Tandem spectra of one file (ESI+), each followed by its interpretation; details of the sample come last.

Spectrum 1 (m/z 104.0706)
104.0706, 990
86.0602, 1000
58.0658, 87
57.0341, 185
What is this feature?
[M+H]+ of C4H9NO2; a weak lead is 3-aminoisobutanoic acid, CC(CN)C(=O)O or something close to it. Eluted at 0.0 min. CE 35.
Fragment ions: 57.0341 C3H5O+ (loss of CH5NO) | 58.0658 C3H8N+ (loss of CH2O2) | 86.0602 C4H8NO+ (loss of H2O) | 104.0706 C4H10NO2+ (precursor)
Structure candidates for C4H9NO2 [M+H]+, most likely first: 40% 3-aminoisobutanoic acid, CC(CN)C(=O)O | 60% none of these

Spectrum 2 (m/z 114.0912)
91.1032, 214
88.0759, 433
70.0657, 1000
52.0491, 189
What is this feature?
Tentative composition C6H12NO+. Eluted at 0.0 min. CE 35.
Fragment ions: 70.0657 C4H8N+ (loss of C2H4O) | 88.0759 C4H10NO+ (loss of C2H2)

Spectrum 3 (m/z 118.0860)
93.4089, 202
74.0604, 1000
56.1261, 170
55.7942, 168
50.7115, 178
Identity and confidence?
Composition C5H12NO2+; not identified further. This scan alone may not settle the call. Eluted at 0.1 min. CE 35.
Fragment ions: 74.0604 C3H8NO+ (loss of C2H4O)

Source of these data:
Sample origin: Mus musculus
Acquired on: Thermo Q Exactive Orbitrap
Run details: time: embryonic day 15; material: fetal brain; treatment: 13C-glucose infusion of dam for 3 hours; health: normal pregnancy (euglycemic); genotype: wild type dam
Study: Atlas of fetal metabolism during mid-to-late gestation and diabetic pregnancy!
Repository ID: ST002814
